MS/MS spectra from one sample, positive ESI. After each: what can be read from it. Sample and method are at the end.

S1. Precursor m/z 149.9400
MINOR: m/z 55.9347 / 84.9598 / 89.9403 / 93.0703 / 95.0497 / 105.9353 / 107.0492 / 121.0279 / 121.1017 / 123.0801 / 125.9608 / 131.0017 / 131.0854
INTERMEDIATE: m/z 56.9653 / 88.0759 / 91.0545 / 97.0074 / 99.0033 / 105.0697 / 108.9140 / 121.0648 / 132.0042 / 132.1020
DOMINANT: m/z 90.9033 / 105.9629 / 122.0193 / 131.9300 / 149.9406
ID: Mass differences fit H2O to 131.9300. RT = 18 s

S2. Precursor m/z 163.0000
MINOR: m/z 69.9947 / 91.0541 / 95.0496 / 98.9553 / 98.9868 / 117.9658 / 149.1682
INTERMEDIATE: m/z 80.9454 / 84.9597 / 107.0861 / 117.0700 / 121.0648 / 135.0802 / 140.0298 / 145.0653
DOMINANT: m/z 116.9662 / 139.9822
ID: Likely inorganic or metal-containing ion. RT = 127 s

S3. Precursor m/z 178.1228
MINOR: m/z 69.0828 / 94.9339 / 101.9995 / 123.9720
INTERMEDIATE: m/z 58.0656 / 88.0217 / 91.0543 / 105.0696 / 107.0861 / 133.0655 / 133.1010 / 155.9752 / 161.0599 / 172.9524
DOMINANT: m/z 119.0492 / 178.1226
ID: Likely formula C11H16NO ([M]+, ion C11H16NO+). RT = 183 s.
Peak formulas, by exact mass: 178.1226 = C11H16NO+ (precursor) | 133.1010 = C10H13+ loss of CH3NO | 133.0655 = C9H9O+ loss of C2H7N | 119.0492 = C8H7O+ loss of C3H9N | 107.0861 = C8H11+ loss of C3H5NO | 105.0696 = C8H9+ loss of C3H7NO | 91.0543 = C7H7+ loss of C4H9NO | 58.0656 = C3H8N+
Ranked candidates for C11H16NO [M]+: (2-formylphenyl)methyl-trimethylazanium, C[N+](C)(C)Cc1ccccc1C=O: 18% | trimethyl(phenacyl)azanium, C[N+](C)(C)CC(=O)c1ccccc1: 14% | (3-formylphenyl)methyl-trimethylazanium, C[N+](C)(C)Cc1cccc(C=O)c1: 12% | (4-formylphenyl)methyl-trimethylazanium, C[N+](C)(C)Cc1ccc(C=O)cc1: 10% | not listed: 46%

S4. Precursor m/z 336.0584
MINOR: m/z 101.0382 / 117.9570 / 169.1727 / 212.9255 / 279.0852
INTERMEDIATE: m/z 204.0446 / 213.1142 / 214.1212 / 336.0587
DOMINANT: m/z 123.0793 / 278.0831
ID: Not annotated. RT = 210 s

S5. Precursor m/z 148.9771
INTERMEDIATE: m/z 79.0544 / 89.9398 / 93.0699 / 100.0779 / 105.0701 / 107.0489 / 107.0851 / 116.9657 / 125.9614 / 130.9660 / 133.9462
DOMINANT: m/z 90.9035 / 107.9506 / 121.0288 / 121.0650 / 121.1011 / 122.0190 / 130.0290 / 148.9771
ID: Mass differences fit H2O to 130.9660. RT = 211 s

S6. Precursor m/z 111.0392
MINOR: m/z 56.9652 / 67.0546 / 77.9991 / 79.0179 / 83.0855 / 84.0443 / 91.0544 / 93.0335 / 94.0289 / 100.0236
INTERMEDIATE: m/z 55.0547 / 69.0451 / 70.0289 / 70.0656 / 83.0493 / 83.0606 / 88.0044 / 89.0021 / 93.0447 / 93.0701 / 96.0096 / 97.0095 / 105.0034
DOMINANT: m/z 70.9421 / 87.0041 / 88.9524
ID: No confident match or formula. RT = 244 s

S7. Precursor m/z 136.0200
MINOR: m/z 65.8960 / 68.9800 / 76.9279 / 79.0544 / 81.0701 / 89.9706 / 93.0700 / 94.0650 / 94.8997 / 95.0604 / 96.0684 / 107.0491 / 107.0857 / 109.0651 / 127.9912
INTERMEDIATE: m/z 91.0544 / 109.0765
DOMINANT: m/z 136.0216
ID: No annotation. RT = 300 s

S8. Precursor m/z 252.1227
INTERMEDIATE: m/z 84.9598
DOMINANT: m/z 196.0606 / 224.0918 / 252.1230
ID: Likely CCOC(=O)c1cc(C(=O)OCC)c(C)nc1C (C13H17NO4, [M+H]+). Likely class: Pyridines and derivatives. RT = 303 s.
Peak formulas, by exact mass: 252.1230 = C13H18NO4+ (precursor) | 224.0918 = C11H14NO4+ loss of C2H4 | 196.0606 = C9H10NO4+ loss of C4H8
Ranked candidates for C13H17NO4 [M+H]+: CCOC(=O)c1cc(C(=O)OCC)c(C)nc1C: 74% | not listed: 26%

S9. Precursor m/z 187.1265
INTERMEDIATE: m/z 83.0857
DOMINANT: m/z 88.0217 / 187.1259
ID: [M+H]+ of C9H18N2S; a weak lead is 3-cyclohexyl-1,1-dimethylthiourea, CN(C)C(=S)NC1CCCCC1 or something close to it. RT = 303 s.
Peak formulas, by exact mass: 187.1259 = C9H19N2S+ (precursor) | 88.0217 = C3H6NS+ loss of C6H13N | 83.0857 = C6H11+
Ranked candidates for C9H18N2S [M+H]+: 3-cyclohexyl-1,1-dimethylthiourea, CN(C)C(=S)NC1CCCCC1: 45% | not listed: 55%

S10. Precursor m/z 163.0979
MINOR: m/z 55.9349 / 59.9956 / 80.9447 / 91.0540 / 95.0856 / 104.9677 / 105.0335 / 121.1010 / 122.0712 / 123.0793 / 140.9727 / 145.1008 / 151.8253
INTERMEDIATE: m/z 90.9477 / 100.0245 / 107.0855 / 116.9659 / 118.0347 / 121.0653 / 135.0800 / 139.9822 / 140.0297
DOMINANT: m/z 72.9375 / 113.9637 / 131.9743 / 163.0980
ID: Tentative composition C8H11N4+. This spectrum alone may not be enough to confirm it. Some main peaks are unassigned, so the spectrum may be mixed. RT = 316 s

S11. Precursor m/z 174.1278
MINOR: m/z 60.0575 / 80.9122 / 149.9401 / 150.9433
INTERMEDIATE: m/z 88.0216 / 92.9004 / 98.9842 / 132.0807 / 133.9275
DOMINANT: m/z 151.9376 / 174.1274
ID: Tentative composition C12H16N+. RT = 317 s

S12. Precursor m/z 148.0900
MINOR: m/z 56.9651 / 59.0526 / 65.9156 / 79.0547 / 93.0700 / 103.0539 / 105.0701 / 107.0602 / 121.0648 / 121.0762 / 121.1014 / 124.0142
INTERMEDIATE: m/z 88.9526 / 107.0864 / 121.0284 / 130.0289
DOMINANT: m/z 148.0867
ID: Fragments with one fitting formula: 121.0648 C8H9O+, 105.0701 C8H9+, 93.0700 C7H9+, 79.0547 C6H7+. RT = 321 s

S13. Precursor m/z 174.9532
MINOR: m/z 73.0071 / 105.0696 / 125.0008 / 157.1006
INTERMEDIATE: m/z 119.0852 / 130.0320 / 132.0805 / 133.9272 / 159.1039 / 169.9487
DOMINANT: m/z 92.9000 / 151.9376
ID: Likely inorganic or metal-containing ion. RT = 327 s

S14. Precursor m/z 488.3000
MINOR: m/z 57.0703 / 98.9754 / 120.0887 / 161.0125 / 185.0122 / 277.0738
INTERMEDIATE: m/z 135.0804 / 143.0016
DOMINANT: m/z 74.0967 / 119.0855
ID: Fragments with one fitting formula: 135.0804 C9H11O+, 119.0855 C9H11+, 74.0967 C4H12N+. RT = 333 s

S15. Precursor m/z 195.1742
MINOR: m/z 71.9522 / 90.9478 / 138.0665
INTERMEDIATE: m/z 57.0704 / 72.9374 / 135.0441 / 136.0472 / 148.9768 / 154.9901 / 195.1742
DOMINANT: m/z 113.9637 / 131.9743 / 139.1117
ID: Tentative composition C13H23O+. This ion alone may not settle the call. Some main peaks are unassigned, so the spectrum may be mixed. RT = 365 s

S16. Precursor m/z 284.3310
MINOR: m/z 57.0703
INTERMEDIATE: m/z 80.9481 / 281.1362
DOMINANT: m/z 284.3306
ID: Tentative composition C19H42N+. A better scan would help confirm this. RT = 444 s

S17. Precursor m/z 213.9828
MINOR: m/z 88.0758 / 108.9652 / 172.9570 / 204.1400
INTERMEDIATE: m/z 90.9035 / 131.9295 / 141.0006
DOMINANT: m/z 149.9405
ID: Likely inorganic or metal-containing ion. RT = 509 s

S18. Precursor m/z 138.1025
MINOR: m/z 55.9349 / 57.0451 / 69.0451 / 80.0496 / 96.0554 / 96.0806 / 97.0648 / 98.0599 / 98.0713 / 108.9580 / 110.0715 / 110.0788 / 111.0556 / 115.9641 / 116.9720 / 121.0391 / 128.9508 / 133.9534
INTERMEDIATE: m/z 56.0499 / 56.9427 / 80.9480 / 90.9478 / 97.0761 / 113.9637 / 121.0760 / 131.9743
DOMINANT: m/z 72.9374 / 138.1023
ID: Ion formula C7H12N3+; adduct and structure open. RT = 528 s

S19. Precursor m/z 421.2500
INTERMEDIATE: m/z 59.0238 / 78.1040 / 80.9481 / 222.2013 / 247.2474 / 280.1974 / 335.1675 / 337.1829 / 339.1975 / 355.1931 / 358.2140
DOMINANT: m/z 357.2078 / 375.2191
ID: Tentative formulas, best first: C26H33N2O3+ (score 0.12, explains 69%). RT = 531 s

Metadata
Mass spectrometer: Q Exactive
Study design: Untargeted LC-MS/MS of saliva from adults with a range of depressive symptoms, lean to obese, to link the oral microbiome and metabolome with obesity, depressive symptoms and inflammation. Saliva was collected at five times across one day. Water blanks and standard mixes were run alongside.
Run type: blank
Title: SEED - Saliva Dataset
MassIVE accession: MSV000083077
